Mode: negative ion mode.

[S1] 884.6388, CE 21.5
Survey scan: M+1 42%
strong (>30%): 279.233 [C18H31O2-] 884.638 [precursor]
medium (5-30%): 353.342 [C23H45O2-] 663.430
-> Probably PS 43:2, C49H92NO10P, as [M-H]-. Confidence 0.80. tR 20.6 min.

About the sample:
Sample origin: Solanum lycopersicum
Acquired on: Thermo Q Exactive Plus Orbitrap
Method: C30 reversed phase, negative mode
Extract: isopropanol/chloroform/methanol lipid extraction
Strain: Moneymaker
Material: roots
Treatment: hypoxia (48 h waterlogging)
Sample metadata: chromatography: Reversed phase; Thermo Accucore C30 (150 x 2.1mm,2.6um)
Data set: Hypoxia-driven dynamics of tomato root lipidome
